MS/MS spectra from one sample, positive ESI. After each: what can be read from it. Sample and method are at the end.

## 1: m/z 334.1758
strong (>30%): 70.0667 263.1383 [C14H19N2O3+]
medium (5-30%): 110.0721 120.0831 141.1017 [C7H13N2O+] 169.0943 264.1408
weak (<5%): 136.0735 142.1036 166.0886 217.1361
ID: Likely formula C17H23N3O4 ([M+H]+, ion C17H24N3O4+). This scan alone may not settle the call. Observed at 154 s.
Candidates for C17H23N3O4 [M+H]+, with the chance of each: Ala-Pro-Phe, CC(N)C(=O)N1CCCC1C(=O)NC(Cc1ccccc1)C(=O)O, p=0.45 | CNCC(=O)N1CCCC1C(=O)NC(Cc1ccccc1)C(=O)O (in silico), p=0.03 | other, p=0.52

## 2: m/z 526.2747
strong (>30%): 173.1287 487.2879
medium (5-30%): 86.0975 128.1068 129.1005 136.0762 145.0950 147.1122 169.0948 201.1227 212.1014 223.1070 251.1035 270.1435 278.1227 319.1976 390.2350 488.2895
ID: Small ions: 147.1122 C6H15N2O2+, 136.0762 C8H10NO+, 128.1068 C7H14NO+. Commonly read as 136.0762 (tyrosine immonium), though other structures fit. Observed at 161 s.

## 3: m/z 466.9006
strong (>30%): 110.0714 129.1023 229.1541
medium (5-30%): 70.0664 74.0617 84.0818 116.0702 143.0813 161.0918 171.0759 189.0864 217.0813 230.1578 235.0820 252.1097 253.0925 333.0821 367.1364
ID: Small ions: 171.0759 C7H11N2O3+, 161.0918 C6H13N2O3+, 143.0813 C6H11N2O2+, 129.1023 C6H13N2O+, 116.0702 C5H10NO2+. Observed at 164 s.

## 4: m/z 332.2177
strong (>30%): 86.0965 [C5H12N+] 173.1284 [C8H17N2O2+]
medium (5-30%): 70.0674 84.0434 [C4H6NO+] 84.0814 [C5H10N+] 110.0707 [C5H8N3+] 120.0808 [C8H10N+] 128.1057 136.0756 [C8H10NO+] 149.0571 156.0725 158.0569 159.0922 [C10H11N2+] 170.0609 174.1323 207.0903
ID: Best ion formula, uncertain: C15H30N3O5+. This scan alone may not settle the call. Observed at 179 s.
Candidates for C15H29N3O5 [M+H]+, with the chance of each: Ser-Ile-Ile, CCC(C)C(NC(=O)C(NC(=O)C(N)CO)C(C)CC)C(=O)O, p=0.24 | Ser-Ile-Leu, CCC(C)C(NC(=O)C(N)CO)C(=O)NC(CC(C)C)C(=O)O, p=0.07 | Ser-Leu-Leu, CC(C)CC(NC(=O)C(CC(C)C)NC(=O)C(N)CO)C(=O)O, p=0.07 | Thr-Val-Leu, CC(C)CC(NC(=O)C(NC(=O)C(N)C(C)O)C(C)C)C(=O)O, p=0.06 | Ser-Leu-Ile, CCC(C)C(NC(=O)C(CC(C)C)NC(=O)C(N)CO)C(=O)O, p=0.05 | other, p=0.51

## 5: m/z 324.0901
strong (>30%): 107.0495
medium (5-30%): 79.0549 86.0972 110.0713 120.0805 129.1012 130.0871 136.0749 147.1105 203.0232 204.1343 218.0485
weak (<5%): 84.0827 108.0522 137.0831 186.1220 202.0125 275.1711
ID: Small ions: 120.0805 C8H10N+, 107.0495 C7H7O+, 79.0549 C6H7+. Commonly read as 120.0805 (phenylalanine immonium), though other structures fit. Observed at 182 s.

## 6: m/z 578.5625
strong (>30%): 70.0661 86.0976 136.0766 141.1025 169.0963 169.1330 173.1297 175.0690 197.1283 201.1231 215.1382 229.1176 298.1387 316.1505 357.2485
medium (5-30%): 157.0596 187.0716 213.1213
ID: Small ions: 141.1025 C7H13N2O+. Observed at 192 s.

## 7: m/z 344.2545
strong (>30%): 72.0817 [C4H10N+] 86.0971 [C5H12N+] 185.1646 [C10H21N2O+] 245.1849 [C12H25N2O3+]
medium (5-30%): 110.0726 120.0816 132.1005 186.1646 199.1425 199.1793 [C11H23N2O+] 213.1583 231.1705 [C11H23N2O3+]
weak (<5%): 111.0573 299.0787 325.2124
ID: Tentatively Val-Leu-Ile, CCC(C)C(NC(=O)C(CC(C)C)NC(=O)C(N)C(C)C)C(=O)O or a related isomer (C17H33N3O4, [M+H]+). Likely class: Polypeptides. Observed at 194 s.
Candidates for C17H33N3O4 [M+H]+, with the chance of each: Val-Ile-Ile, CCC(C)C(NC(=O)C(NC(=O)C(N)C(C)C)C(C)CC)C(=O)O, p=0.06 | Val-Ile-Leu, CCC(C)C(NC(=O)C(N)C(C)C)C(=O)NC(CC(C)C)C(=O)O, p=0.04 | Val-Leu-Ile, CCC(C)C(NC(=O)C(CC(C)C)NC(=O)C(N)C(C)C)C(=O)O, p=0.03 | other, p=0.87

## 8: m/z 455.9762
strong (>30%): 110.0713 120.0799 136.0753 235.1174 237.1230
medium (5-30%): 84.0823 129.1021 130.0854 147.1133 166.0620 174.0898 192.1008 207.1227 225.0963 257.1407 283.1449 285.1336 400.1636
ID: Small ions: 129.1021 C6H13N2O+, 120.0799 C8H10N+. Commonly read as 120.0799 (phenylalanine immonium), though other structures fit. Observed at 195 s.

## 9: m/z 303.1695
strong (>30%): 180.1011 [C10H14NO2+]
medium (5-30%): 96.0801 [C6H10N+] 120.0807 [C8H10N+] 121.0878 124.0758 [C7H10NO+] 138.0907 [C8H12NO+] 181.1040
weak (<5%): 104.0528 106.0639 125.0794 130.0646 134.0937 136.1132 139.0959 182.1022
ID: Best ion formula, uncertain: C17H23N2O3+. Observed at 208 s.

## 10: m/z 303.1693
strong (>30%): 124.0756 [C7H10NO+] 180.1014 [C10H14NO2+]
medium (5-30%): 120.0799 [C8H10N+] 134.0941 138.0906 [C8H12NO+] 181.1041
weak (<5%): 107.0741 121.0666 121.0884 125.0772 136.1125 [C9H14N+] 162.0886 257.1272
ID: Best ion formula, uncertain: C17H23N2O3+. Observed at 211 s.

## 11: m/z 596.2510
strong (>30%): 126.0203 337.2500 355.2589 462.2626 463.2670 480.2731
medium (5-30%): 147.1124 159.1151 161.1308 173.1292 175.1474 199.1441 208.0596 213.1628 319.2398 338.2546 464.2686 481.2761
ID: Small ions: 147.1124 C6H15N2O2+. Observed at 217 s.

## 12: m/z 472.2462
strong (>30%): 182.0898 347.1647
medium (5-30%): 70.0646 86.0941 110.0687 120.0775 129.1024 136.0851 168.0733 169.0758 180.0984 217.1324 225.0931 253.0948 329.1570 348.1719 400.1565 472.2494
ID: Small ions: 129.1024 C6H13N2O+, 70.0646 C4H8N+. Observed at 227 s.

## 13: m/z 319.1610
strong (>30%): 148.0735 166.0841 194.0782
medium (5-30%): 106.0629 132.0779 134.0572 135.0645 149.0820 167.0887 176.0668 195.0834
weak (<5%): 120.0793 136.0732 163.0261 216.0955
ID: Ranked ion formulas (unconfirmed): C12H23N4O6+ 0.46. Observed at 230 s.

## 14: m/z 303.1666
strong (>30%): 124.0736 [C5H8N4+•] 180.0983 [C5H14N3O4+]
medium (5-30%): 120.0787 121.0834 134.0937 138.0908 [C8H12NO+] 148.0726 162.0914 [C10H12NO+] 181.1053
weak (<5%): 125.0817 [C5H9N4+] 135.0660
ID: Best ion formula, uncertain: C12H23N4O5+. This spectrum alone may not be enough to confirm it. Observed at 235 s.

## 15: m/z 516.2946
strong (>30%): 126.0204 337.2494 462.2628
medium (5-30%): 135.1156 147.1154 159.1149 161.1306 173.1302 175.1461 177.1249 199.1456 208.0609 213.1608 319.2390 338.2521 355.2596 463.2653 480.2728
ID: Precursor loses 2 H2O to 480.2728, 3 H2O to 462.2628. Observed at 238 s.

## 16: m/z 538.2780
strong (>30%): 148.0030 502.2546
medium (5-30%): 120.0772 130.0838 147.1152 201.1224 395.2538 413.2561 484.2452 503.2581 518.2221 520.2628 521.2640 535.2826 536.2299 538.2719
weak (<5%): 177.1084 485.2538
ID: Precursor loses 2 H2O to 502.2546, 3 H2O to 484.2452. Observed at 239 s.

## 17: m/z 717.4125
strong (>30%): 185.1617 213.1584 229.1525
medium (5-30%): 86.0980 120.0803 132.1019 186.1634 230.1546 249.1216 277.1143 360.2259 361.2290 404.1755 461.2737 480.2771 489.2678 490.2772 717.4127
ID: Small ions: 132.1019 C6H14NO2+, 120.0803 C8H10N+. Commonly read as 120.0803 (phenylalanine immonium), though other structures fit. Observed at 242 s.

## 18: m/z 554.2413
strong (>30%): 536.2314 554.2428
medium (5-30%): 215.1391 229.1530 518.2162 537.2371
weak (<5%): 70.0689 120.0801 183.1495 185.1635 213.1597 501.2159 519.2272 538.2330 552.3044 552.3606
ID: Precursor loses H2O to 536.2314. Small ions: 120.0801 C8H10N+. Observed at 243 s.

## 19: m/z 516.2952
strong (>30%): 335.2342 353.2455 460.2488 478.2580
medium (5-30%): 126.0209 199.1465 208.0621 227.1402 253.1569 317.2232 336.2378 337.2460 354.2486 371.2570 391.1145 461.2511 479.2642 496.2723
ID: No confident match or formula. Observed at 246 s.

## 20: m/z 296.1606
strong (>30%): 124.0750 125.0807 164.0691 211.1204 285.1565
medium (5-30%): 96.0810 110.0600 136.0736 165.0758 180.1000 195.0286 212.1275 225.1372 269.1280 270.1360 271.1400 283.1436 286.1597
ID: Small ions: 110.0600 C6H8NO+, 96.0810 C6H10N+. Observed at 248 s.

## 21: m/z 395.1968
strong (>30%): 271.1201 [C16H17NO3+•] 272.1267 [C16H18NO3+]
medium (5-30%): 124.0754 [C7H10NO+] 198.0899 212.1067 [C14H14NO+] 226.1218 [C15H16NO+] 270.1120 [C16H16NO3+] 273.1296 395.1967 [precursor]
weak (<5%): 120.0816 121.0866 227.1270 254.1158 255.0877 339.2320
ID: Best ion formula, uncertain: C23H27N2O4+. This scan alone may not settle the call. Observed at 275 s.

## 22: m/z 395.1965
strong (>30%): 271.1198 [C16H17NO3+•] 272.1269 [C16H18NO3+]
medium (5-30%): 124.0745 151.0746 [C9H11O2+] 198.0917 [C13H12NO+] 212.1065 [C14H14NO+] 226.1230 [C15H16NO+] 227.1237 254.1192 273.1315 395.2002 [precursor]
weak (<5%): 121.0884 150.0918 182.1530 213.1080 270.1172 332.2225 339.2347
ID: Best ion formula, uncertain: C23H27N2O4+. Observed at 276 s.

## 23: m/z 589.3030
strong (>30%): 464.2183 [C26H30N3O5+] 465.2245 466.2288 589.3010 [precursor]
medium (5-30%): 301.1529 [C17H21N2O3+] 333.1845 [C23H25O2+] 343.1671 346.1922 348.2077 392.1977 405.2095 406.2137 421.2361 422.2382 447.2138 [C26H29N3O4+•] 467.2331
weak (<5%): 349.2102 393.2001
ID: Likely formula C33H40N4O6 ([M+H]+, ion C33H41N4O6+). Observed at 279 s.
Candidates for C33H40N4O6 [M+H]+, with the chance of each: CC=C1C(=CC2=NC(=Cc3[nH]c(CC4NC(=O)C(CC)=C4C)c(C)c3CCC(=O)O)C(CCC(=O)O)=C2C)NC(=O)C1C (in silico), p=0.13 | other, p=0.87

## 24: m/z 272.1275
strong (>30%): 212.1060 [C14H14NO+] 272.1269 [precursor]
medium (5-30%): 120.0805 [C8H10N+] 134.0966 [C9H12N+] 161.0800 179.0956 194.0966 [C14H12N+] 196.1128 197.0820 197.1204 [C14H15N+•] 198.0914 [C13H12NO+] 199.0974 200.1060 [C13H14NO+] 213.1113 226.1186 236.1032 254.1163 [C16H16NO2+] 257.1042 [C15H15NO3+•]
ID: Likely formula C16H17NO3 ([M+H]+, ion C16H18NO3+). Observed at 285 s.

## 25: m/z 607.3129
strong (>30%): 148.0747 [C9H10NO+] 166.0858 [C9H12NO2+] 291.1699 [C16H23N2O3+]
medium (5-30%): 167.0891 273.1587 [C16H21N2O2+] 292.1735 357.1453 [C19H21N2O5+] 482.2264 [C26H32N3O6+]
weak (<5%): 149.0799 180.1026 274.1625 299.1372 358.1494 359.1584 607.3166 [precursor]
ID: Likely formula C33H42N4O7 ([M+H]+, ion C33H43N4O7+). Likely class: Tetrapyrroles and derivatives. Observed at 286 s.

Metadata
Organism: Mus musculus
MS platform: impact
Sample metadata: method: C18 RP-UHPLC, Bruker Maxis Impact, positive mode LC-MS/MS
